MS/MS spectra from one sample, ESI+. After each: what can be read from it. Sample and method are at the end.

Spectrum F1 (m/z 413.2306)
83.0860 (18) (C6H11+)
95.0857 (8) (C7H11+)
98.9842 (10) (H4O4P+)
101.0962 (26) (C6H13O+)
115.0754 (74) (C6H11O2+)
121.1007 (8) (C9H13+)
143.0105 (11) (C2H8O5P+)
193.1221 (8) (C12H17O2+)
199.0731 (100) (C6H16O5P+)
298.0450 (12)
299.1618 (49) (C12H28O6P+)
315.2101 (9)
319.3110 (9)
395.3071 (15)
Annotation: Ion C18H38O8P+, likely [M+H]+ of C18H37O8P; structure open. RT = 580 s

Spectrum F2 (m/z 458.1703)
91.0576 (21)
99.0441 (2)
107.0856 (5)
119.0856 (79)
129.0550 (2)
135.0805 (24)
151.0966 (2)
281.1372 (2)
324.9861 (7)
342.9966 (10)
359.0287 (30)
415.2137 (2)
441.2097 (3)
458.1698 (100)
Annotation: Reads as siloxane background ion. A better scan would help confirm this. RT = 581 s

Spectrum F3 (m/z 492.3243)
87.0442 (2)
251.0469 (43) (C12H12O4P+)
307.1095 (58) (C16H20O4P+)
363.1722 (100) (C20H28O4P+)
419.2346 (44) (C24H36O4P+ (loss of C4H11N))
475.2973 (15) (C28H44O4P+ (loss of NH3))
492.3303 (3)
Annotation: Tentatively bis(2,4-ditert-butylphenyl) hydrogen phosphate, CC(C)(C)c1ccc(OP(=O)(O)Oc2ccc(C(C)(C)C)cc2C(C)(C)C)c(C(C)(C)C)c1 (C28H43O4P, [M+NH4]+). RT = 582 s.
Ranked candidates for C28H43O4P [M+NH4]+: 0.64 bis(2,4-ditert-butylphenyl) hydrogen phosphate, CC(C)(C)c1ccc(OP(=O)(O)Oc2ccc(C(C)(C)C)cc2C(C)(C)C)c(C(C)(C)C)c1 | 0.04 bis(2,6-ditert-butylphenyl) hydrogen phosphate, CC(C)(C)c1cccc(C(C)(C)C)c1OP(=O)(O)Oc1c(C(C)(C)C)cccc1C(C)(C)C | 0.03 bis(3,5-ditert-butylphenyl) hydrogen phosphate, CC(C)(C)c1cc(OP(=O)(O)Oc2cc(C(C)(C)C)cc(C(C)(C)C)c2)cc(C(C)(C)C)c1 | 0.29 something else

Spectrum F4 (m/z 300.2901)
86.0602 (5) (C4H8NO+)
89.0598 (8)
100.0757 (13) (C5H10NO+)
103.0390 (13)
133.0860 (4)
282.2792 (100) (C18H36NO+ (loss of H2O))
283.1747 (4)
300.2908 (28) (C18H38NO2+ (precursor))
Annotation: Tentatively the lipid SPB 18:1;O2 (C18H37NO2, [M+H]+). RT = 589 s

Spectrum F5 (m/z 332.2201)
87.9772 (2)
91.0542 (10) (C7H7+)
105.0338 (3) (C7H5O+)
109.1013 (2)
149.0599 (19) (C9H9O2+)
194.1154 (14) (C9H17NNaO2+)
195.9702 (4)
223.0638 (21)
225.0430 (16)
227.0232 (2)
240.2685 (6)
299.0618 (9)
314.2092 (58) (C18H29NNaO2+ (loss of H2O))
332.2202 (100) (C18H31NNaO3+ (precursor))
Annotation: Best ion formula, uncertain: C18H31NNaO3+. RT = 595 s

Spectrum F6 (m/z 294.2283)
81.0701 (20) (C6H9+)
83.0857 (17) (C6H11+)
93.0699 (17) (C7H9+)
95.0855 (18) (C7H11+)
107.0856 (11) (C8H11+)
109.1012 (11) (C8H13+)
111.0805 (73) (C7H11O+)
121.1012 (15) (C9H13+)
133.1012 (23) (C10H13+)
135.1168 (11) (C10H15+)
147.1168 (14) (C11H15+)
149.1325 (12) (C11H17+)
249.2221 (12)
277.2165 (100)
Annotation: Ion C14H32NO5+, likely [M+NH4]+ of C14H28O5; structure open. A better scan would help confirm this. RT = 596 s.
Ranked candidates for C14H28O5 [M+NH4]+: 0.07 2-[2-(2-butoxypropoxy)propoxy]propyl formate, CCCCOC(C)COC(C)COC(C)COC=O | 0.06 CCCCOCC(C)OCC(C)OCC(C)OC=O (in silico) | 0.03 CCCCOCCCOCCCOCCCOC=O (in silico) | 0.84 something else

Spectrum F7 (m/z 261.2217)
79.0544 (28) (C6H7+)
81.0700 (39) (C6H9+)
93.0699 (32) (C7H9+)
95.0855 (29) (C7H11+)
107.0856 (36) (C8H11+)
121.1014 (58) (C9H13+)
133.1009 (19) (C10H13+)
135.1170 (25) (C10H15+)
145.1011 (22) (C11H13+)
149.1329 (19) (C11H17+)
161.1327 (29) (C12H17+)
163.1483 (19) (C12H19+ (loss of C6H10O))
243.2112 (36) (C18H27+ (loss of H2O))
261.2214 (100) (C18H29O+ (precursor))
Annotation: Tentatively the lipid FA 18:3 (C18H30O2, [M+H-H2O]+). RT = 599 s

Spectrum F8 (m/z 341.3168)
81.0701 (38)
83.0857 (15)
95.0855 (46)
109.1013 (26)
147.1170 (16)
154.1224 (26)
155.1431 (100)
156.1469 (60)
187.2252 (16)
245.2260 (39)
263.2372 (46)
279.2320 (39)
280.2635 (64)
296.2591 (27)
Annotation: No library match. No confident formula. Neutral losses: C2H7N to 296.2591. Fragments with one fitting formula: 155.1431 C10H19O+, 154.1224 C9H16NO+, 109.1013 C8H13+, 95.0855 C7H11+, 83.0857 C6H11+, 81.0701 C6H9+. RT = 610 s

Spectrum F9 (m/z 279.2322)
81.0701 (67) (C6H9+)
93.0700 (18) (C7H9+)
95.0856 (65) (C7H11+)
109.1012 (56) (C8H13+)
121.1011 (16) (C9H13+)
123.1169 (24) (C9H15+)
127.1118 (66) (C8H15O+)
135.1168 (30) (C10H15+)
167.0854 (18)
169.1225 (25) (C10H17O2+)
223.0754 (32)
251.0705 (20)
261.2212 (20) (C18H29O+ (loss of H2O))
279.2310 (100) (C18H31O2+ (precursor))
Annotation: Probably FA 18:3, C18H30O2, as [M+H]+. RT = 615 s

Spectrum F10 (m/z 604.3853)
87.0442 (37) (C4H7O2+)
89.0598 (4)
103.0390 (9) (C4H7O3+)
121.0648 (18) (C8H9O+)
131.0703 (3)
163.0755 (11) (C10H11O2+)
165.0908 (2)
177.1274 (100) (C12H17O+ (*Cc1cc(C)c(O)c(C(C)(C)C)c1))
207.1016 (59) (C12H15O3+)
219.1385 (7) (C14H19O2+ (*C(=O)CCc1cc(C)c(O)c(C(C)(C)C)c1))
263.1642 (62) (C16H23O3+ (*CCOC(=O)CCc1cc(C)c(O)c(C(C)(C)C)c1))
291.2318 (2)
475.2330 (2)
Annotation: Likely Cc1cc(CCC(=O)OCCOCCOCCOC(=O)CCc2cc(C)c(O)c(C(C)(C)C)c2)cc(C(C)(C)C)c1O (C34H50O8, [M+NH4]+). Class: Benzene and substituted derivatives. RT = 638 s.
Ranked candidates for C34H50O8 [M+NH4]+: 0.84 Cc1cc(CCC(=O)OCCOCCOCCOC(=O)CCc2cc(C)c(O)c(C(C)(C)C)c2)cc(C(C)(C)C)c1O | 0.16 something else

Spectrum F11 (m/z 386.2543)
87.0442 (37) (C4H7O2+)
89.0598 (4) (C4H9O2+ (*CCOCCO))
121.0648 (28) (C8H9O+)
133.0858 (4) (C6H13O3+ (*CCOCCOCCO))
163.0754 (10) (C10H11O2+)
177.1274 (48) (C12H17O+ (*Cc1cc(C)c(O)c(C(C)(C)C)c1))
207.1017 (100) (C12H15O3+)
261.0674 (3)
263.1643 (19)
297.2789 (5)
313.1646 (16) (C16H25O6+ (*c1cc(CCC(=O)OCCOCCOCCO)cc(C)c1O))
324.3261 (3)
325.3297 (26)
369.1253 (36)
Annotation: Likely Cc1cc(CCC(=O)OCCOCCOCCO)cc(C(C)(C)C)c1O (C20H32O6, [M+NH4]+). Class: Benzene and substituted derivatives. RT = 645 s.
Ranked candidates for C20H32O6 [M+NH4]+: 0.78 Cc1cc(CCC(=O)OCCOCCOCCO)cc(C(C)(C)C)c1O | 0.22 something else

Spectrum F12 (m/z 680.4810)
87.0443 (2)
89.0599 (9)
133.0862 (6)
327.0776 (12) (C18H16O4P+)
383.1411 (28) (C22H24O4P+)
439.2036 (55) (C26H32O4P+)
495.2659 (100) (C30H40O4P+)
551.3283 (50) (C34H48O4P+)
607.3914 (54) (C38H56O4P+ (loss of C4H11N))
663.4538 (36) (C42H64O4P+ (loss of NH3))
Annotation: Likely Tris(2,4-di-tert-butylphenyl)phosphate, CC(C)(C)c1ccc(OP(=O)(Oc2ccc(C(C)(C)C)cc2C(C)(C)C)Oc2ccc(C(C)(C)C)cc2C(C)(C)C)c(C(C)(C)C)c1 (C42H63O4P, [M+NH4]+). RT = 647 s.
Ranked candidates for C42H63O4P [M+NH4]+: 0.84 Tris(2,4-di-tert-butylphenyl)phosphate, CC(C)(C)c1ccc(OP(=O)(Oc2ccc(C(C)(C)C)cc2C(C)(C)C)Oc2ccc(C(C)(C)C)cc2C(C)(C)C)c(C(C)(C)C)c1 | 0.16 something else

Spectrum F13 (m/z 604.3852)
87.0442 (35) (C4H7O2+)
121.0648 (17) (C8H9O+)
163.0754 (13) (C10H11O2+)
177.1274 (100) (C12H17O+ (*Cc1cc(C)c(O)c(C(C)(C)C)c1))
207.1016 (62) (C12H15O3+)
219.1381 (8) (C14H19O2+ (*C(=O)CCc1cc(C)c(O)c(C(C)(C)C)c1))
263.1643 (71) (C16H23O3+ (*CCOC(=O)CCc1cc(C)c(O)c(C(C)(C)C)c1))
475.2328 (3)
Annotation: Likely Cc1cc(CCC(=O)OCCOCCOCCOC(=O)CCc2cc(C)c(O)c(C(C)(C)C)c2)cc(C(C)(C)C)c1O (C34H50O8, [M+NH4]+). RT = 650 s.
Ranked candidates for C34H50O8 [M+NH4]+: 0.85 Cc1cc(CCC(=O)OCCOCCOCCOC(=O)CCc2cc(C)c(O)c(C(C)(C)C)c2)cc(C(C)(C)C)c1O | 0.15 something else

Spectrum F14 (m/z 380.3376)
85.1013 (2)
89.0598 (86)
107.0703 (8) (C4H11O3+)
133.0859 (48)
151.0965 (8) (C6H15O4+)
177.1121 (10)
195.1227 (100) (C8H19O5+)
363.3109 (3)
Annotation: [M+NH4]+ of C20H42O5; a weak lead is 3,6,9,12-Tetraoxatetracosan-1-ol, CCCCCCCCCCCCOCCOCCOCCOCCO or something close to it. RT = 650 s.
Ranked candidates for C20H42O5 [M+NH4]+: 0.69 3,6,9,12-Tetraoxatetracosan-1-ol, CCCCCCCCCCCCOCCOCCOCCOCCO | 0.09 2-[2-[2-(2-dodecan-2-yloxyethoxy)ethoxy]ethoxy]ethanol, CCCCCCCCCCC(C)OCCOCCOCCOCCO | 0.06 2-[2-[2-(2-dodecan-3-yloxyethoxy)ethoxy]ethoxy]ethanol, CCCCCCCCCC(CC)OCCOCCOCCOCCO | 0.16 something else

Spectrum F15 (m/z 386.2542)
87.0442 (40) (C4H7O2+)
89.0599 (4) (C4H9O2+ (*CCOCCO))
121.0648 (28) (C8H9O+)
133.0860 (5) (C6H13O3+ (*CCOCCOCCO))
163.0753 (11) (C10H11O2+)
177.1275 (49) (C12H17O+ (*Cc1cc(C)c(O)c(C(C)(C)C)c1))
207.1017 (100) (C12H15O3+)
219.1386 (3)
263.1645 (20)
297.2786 (4)
313.1647 (18) (C16H25O6+ (*c1cc(CCC(=O)OCCOCCOCCO)cc(C)c1O))
325.3297 (13)
Annotation: Likely Cc1cc(CCC(=O)OCCOCCOCCO)cc(C(C)(C)C)c1O (C20H32O6, [M+NH4]+). RT = 652 s.
Ranked candidates for C20H32O6 [M+NH4]+: 0.80 Cc1cc(CCC(=O)OCCOCCOCCO)cc(C(C)(C)C)c1O | 0.20 something else

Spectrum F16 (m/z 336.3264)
81.0701 (51) (C6H9+)
83.0857 (35) (C6H11+)
89.0598 (74)
95.0856 (59) (C7H11+)
97.1012 (29) (C7H13+)
109.1013 (42) (C8H13+)
121.1012 (20) (C9H13+)
123.1168 (22) (C9H15+)
133.1013 (15) (C10H13+)
135.1168 (17) (C10H15+)
151.0966 (100)
301.2890 (28) (C22H37+ (loss of H2O + NH3))
319.3000 (44) (C22H39O+ (loss of NH3))
336.3264 (19) (C22H42NO+ (precursor))
Annotation: Best ion formula, uncertain: C22H42NO+. RT = 652 s

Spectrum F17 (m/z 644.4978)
193.1310 (2) (C9H18N2NaO+)
210.1102 (1)
363.2256 (37) (C18H32N2NaO4+)
457.3766 (24) (C27H50N2NaO2+)
644.4977 (100) (C36H67N3NaO5+ (precursor))
Annotation: Ion C36H67N3NaO5+, likely [M+Na]+ of C36H67N3O5; structure open. RT = 653 s

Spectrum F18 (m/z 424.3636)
85.1013 (18) (C6H13+)
89.0598 (100)
97.1012 (4)
99.1168 (3)
107.0703 (3)
111.1169 (3)
133.0859 (57)
151.0966 (4) (C6H15O4+)
177.1121 (13)
195.1226 (4)
239.1490 (23) (C10H23O6+)
257.2477 (7)
301.2739 (2)
407.3368 (33) (C22H47O6+ (loss of NH3))
Annotation: [M+NH4]+ of C22H46O6; a weak lead is Laureth-5, CCCCCCCCCCCCOCCOCCOCCOCCOCCO or something close to it. RT = 655 s.
Ranked candidates for C22H46O6 [M+NH4]+: 0.54 Laureth-5, CCCCCCCCCCCCOCCOCCOCCOCCOCCO | 0.46 something else

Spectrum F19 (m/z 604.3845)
87.0442 (35) (C4H7O2+)
121.0648 (16) (C8H9O+)
163.0754 (13) (C10H11O2+)
177.1274 (100) (C12H17O+ (*Cc1cc(C)c(O)c(C(C)(C)C)c1))
207.1017 (59) (C12H15O3+)
219.1382 (7) (C14H19O2+ (*C(=O)CCc1cc(C)c(O)c(C(C)(C)C)c1))
263.1643 (66) (C16H23O3+ (*CCOC(=O)CCc1cc(C)c(O)c(C(C)(C)C)c1))
475.2328 (3)
Annotation: Likely Cc1cc(CCC(=O)OCCOCCOCCOC(=O)CCc2cc(C)c(O)c(C(C)(C)C)c2)cc(C(C)(C)C)c1O (C34H50O8, [M+NH4]+). RT = 657 s.
Ranked candidates for C34H50O8 [M+NH4]+: 0.85 Cc1cc(CCC(=O)OCCOCCOCCOC(=O)CCc2cc(C)c(O)c(C(C)(C)C)c2)cc(C(C)(C)C)c1O | 0.15 something else

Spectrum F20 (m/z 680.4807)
327.0780 (12) (C18H16O4P+)
383.1407 (32) (C22H24O4P+)
439.2033 (58) (C26H32O4P+)
495.2659 (100) (C30H40O4P+)
551.3285 (52) (C34H48O4P+)
607.3909 (52) (C38H56O4P+ (loss of C4H11N))
663.4537 (34) (C42H64O4P+ (loss of NH3))
Annotation: Likely Tris(2,4-di-tert-butylphenyl)phosphate, CC(C)(C)c1ccc(OP(=O)(Oc2ccc(C(C)(C)C)cc2C(C)(C)C)Oc2ccc(C(C)(C)C)cc2C(C)(C)C)c(C(C)(C)C)c1 (C42H63O4P, [M+NH4]+). RT = 658 s.
Ranked candidates for C42H63O4P [M+NH4]+: 0.84 Tris(2,4-di-tert-butylphenyl)phosphate, CC(C)(C)c1ccc(OP(=O)(Oc2ccc(C(C)(C)C)cc2C(C)(C)C)Oc2ccc(C(C)(C)C)cc2C(C)(C)C)c(C(C)(C)C)c1 | 0.16 something else

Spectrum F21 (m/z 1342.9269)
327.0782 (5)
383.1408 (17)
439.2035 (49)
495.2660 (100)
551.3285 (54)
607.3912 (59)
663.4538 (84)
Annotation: Best ion formula, uncertain: C84H130NO8P2+. This ion alone may not settle the call. Much of the strong signal is not assigned to this ion. RT = 661 s

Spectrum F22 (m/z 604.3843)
87.0442 (35) (C4H7O2+)
121.0648 (17) (C8H9O+)
163.0754 (12) (C10H11O2+)
177.1274 (100) (C12H17O+ (*Cc1cc(C)c(O)c(C(C)(C)C)c1))
207.1017 (61) (C12H15O3+)
219.1382 (8) (C14H19O2+ (*C(=O)CCc1cc(C)c(O)c(C(C)(C)C)c1))
263.1642 (68) (C16H23O3+ (*CCOC(=O)CCc1cc(C)c(O)c(C(C)(C)C)c1))
475.2341 (3)
Annotation: Likely Cc1cc(CCC(=O)OCCOCCOCCOC(=O)CCc2cc(C)c(O)c(C(C)(C)C)c2)cc(C(C)(C)C)c1O (C34H50O8, [M+NH4]+). Class: Benzene and substituted derivatives. RT = 663 s.
Ranked candidates for C34H50O8 [M+NH4]+: 0.85 Cc1cc(CCC(=O)OCCOCCOCCOC(=O)CCc2cc(C)c(O)c(C(C)(C)C)c2)cc(C(C)(C)C)c1O | 0.15 something else

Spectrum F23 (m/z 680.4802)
327.0780 (12) (C18H16O4P+)
383.1407 (31) (C22H24O4P+)
439.2033 (55) (C26H32O4P+)
495.2659 (100) (C30H40O4P+)
551.3284 (50) (C34H48O4P+)
607.3909 (48) (C38H56O4P+ (loss of C4H11N))
663.4536 (31) (C42H64O4P+ (loss of NH3))
Annotation: Likely Tris(2,4-di-tert-butylphenyl)phosphate, CC(C)(C)c1ccc(OP(=O)(Oc2ccc(C(C)(C)C)cc2C(C)(C)C)Oc2ccc(C(C)(C)C)cc2C(C)(C)C)c(C(C)(C)C)c1 (C42H63O4P, [M+NH4]+). RT = 665 s.
Ranked candidates for C42H63O4P [M+NH4]+: 0.84 Tris(2,4-di-tert-butylphenyl)phosphate, CC(C)(C)c1ccc(OP(=O)(Oc2ccc(C(C)(C)C)cc2C(C)(C)C)Oc2ccc(C(C)(C)C)cc2C(C)(C)C)c(C(C)(C)C)c1 | 0.16 something else

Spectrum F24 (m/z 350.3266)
85.1013 (4)
89.0598 (76)
107.0705 (5) (C4H11O3+)
133.0860 (12)
151.0966 (100) (C6H15O4+)
333.3029 (3)
Annotation: [M+NH4]+ of C19H40O4; a weak lead is 2-[2-(2-tridecoxyethoxy)ethoxy]ethanol, CCCCCCCCCCCCCOCCOCCOCCO or something close to it. RT = 665 s.
Ranked candidates for C19H40O4 [M+NH4]+: 0.50 2-[2-(2-tridecoxyethoxy)ethoxy]ethanol, CCCCCCCCCCCCCOCCOCCOCCO | 0.09 2-[2-(2-tridecan-2-yloxyethoxy)ethoxy]ethanol, CCCCCCCCCCCC(C)OCCOCCOCCO | 0.41 something else

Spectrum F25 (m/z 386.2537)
87.0442 (52) (C4H7O2+)
89.0601 (6) (C4H9O2+ (*CCOCCO))
121.0648 (30) (C8H9O+)
131.0699 (2)
133.0859 (6) (C6H13O3+ (*CCOCCOCCO))
163.0754 (11) (C10H11O2+)
177.1274 (50) (C12H17O+ (*Cc1cc(C)c(O)c(C(C)(C)C)c1))
207.1017 (100) (C12H15O3+)
219.1383 (2)
263.1642 (19)
313.1650 (16) (C16H25O6+ (*c1cc(CCC(=O)OCCOCCOCCO)cc(C)c1O))
Annotation: Likely Cc1cc(CCC(=O)OCCOCCOCCO)cc(C(C)(C)C)c1O (C20H32O6, [M+NH4]+). RT = 669 s.
Ranked candidates for C20H32O6 [M+NH4]+: 0.80 Cc1cc(CCC(=O)OCCOCCOCCO)cc(C(C)(C)C)c1O | 0.20 something else

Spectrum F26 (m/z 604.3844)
87.0442 (36) (C4H7O2+)
121.0648 (16) (C8H9O+)
163.0754 (13) (C10H11O2+)
177.1274 (100) (C12H17O+ (*Cc1cc(C)c(O)c(C(C)(C)C)c1))
207.1016 (59) (C12H15O3+)
219.1381 (8) (C14H19O2+ (*C(=O)CCc1cc(C)c(O)c(C(C)(C)C)c1))
263.1642 (70) (C16H23O3+ (*CCOC(=O)CCc1cc(C)c(O)c(C(C)(C)C)c1))
475.2326 (3)
Annotation: Likely Cc1cc(CCC(=O)OCCOCCOCCOC(=O)CCc2cc(C)c(O)c(C(C)(C)C)c2)cc(C(C)(C)C)c1O (C34H50O8, [M+NH4]+). RT = 669 s.
Ranked candidates for C34H50O8 [M+NH4]+: 0.85 Cc1cc(CCC(=O)OCCOCCOCCOC(=O)CCc2cc(C)c(O)c(C(C)(C)C)c2)cc(C(C)(C)C)c1O | 0.15 something else

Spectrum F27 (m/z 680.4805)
327.0782 (11) (C18H16O4P+)
383.1408 (28) (C22H24O4P+)
439.2034 (54) (C26H32O4P+)
495.2659 (100) (C30H40O4P+)
551.3284 (49) (C34H48O4P+)
607.3910 (48) (C38H56O4P+ (loss of C4H11N))
663.4536 (31) (C42H64O4P+ (loss of NH3))
Annotation: Likely Tris(2,4-di-tert-butylphenyl)phosphate, CC(C)(C)c1ccc(OP(=O)(Oc2ccc(C(C)(C)C)cc2C(C)(C)C)Oc2ccc(C(C)(C)C)cc2C(C)(C)C)c(C(C)(C)C)c1 (C42H63O4P, [M+NH4]+). Class: Organic phosphoric acids and derivatives. RT = 671 s.
Ranked candidates for C42H63O4P [M+NH4]+: 0.84 Tris(2,4-di-tert-butylphenyl)phosphate, CC(C)(C)c1ccc(OP(=O)(Oc2ccc(C(C)(C)C)cc2C(C)(C)C)Oc2ccc(C(C)(C)C)cc2C(C)(C)C)c(C(C)(C)C)c1 | 0.16 something else

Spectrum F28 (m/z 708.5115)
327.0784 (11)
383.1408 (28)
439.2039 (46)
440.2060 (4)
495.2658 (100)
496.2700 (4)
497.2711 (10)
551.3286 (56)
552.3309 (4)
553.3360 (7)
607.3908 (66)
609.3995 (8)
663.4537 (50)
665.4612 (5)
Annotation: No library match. Candidate ion formulas, none certain: C44H71NO4P+ (score 0.08, explains 78%). Neutral losses: C2H7N to 663.4537. RT = 671 s

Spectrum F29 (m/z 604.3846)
87.0442 (34) (C4H7O2+)
121.0648 (17) (C8H9O+)
163.0754 (12) (C10H11O2+)
177.1274 (100) (C12H17O+ (*Cc1cc(C)c(O)c(C(C)(C)C)c1))
207.1016 (53) (C12H15O3+)
219.1384 (7) (C14H19O2+ (*C(=O)CCc1cc(C)c(O)c(C(C)(C)C)c1))
263.1642 (56) (C16H23O3+ (*CCOC(=O)CCc1cc(C)c(O)c(C(C)(C)C)c1))
Annotation: Likely Cc1cc(CCC(=O)OCCOCCOCCOC(=O)CCc2cc(C)c(O)c(C(C)(C)C)c2)cc(C(C)(C)C)c1O (C34H50O8, [M+NH4]+). Class: Benzene and substituted derivatives. RT = 675 s.
Ranked candidates for C34H50O8 [M+NH4]+: 0.85 Cc1cc(CCC(=O)OCCOCCOCCOC(=O)CCc2cc(C)c(O)c(C(C)(C)C)c2)cc(C(C)(C)C)c1O | 0.15 something else

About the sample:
Instrument: Q Exactive
Run type: blank
Method: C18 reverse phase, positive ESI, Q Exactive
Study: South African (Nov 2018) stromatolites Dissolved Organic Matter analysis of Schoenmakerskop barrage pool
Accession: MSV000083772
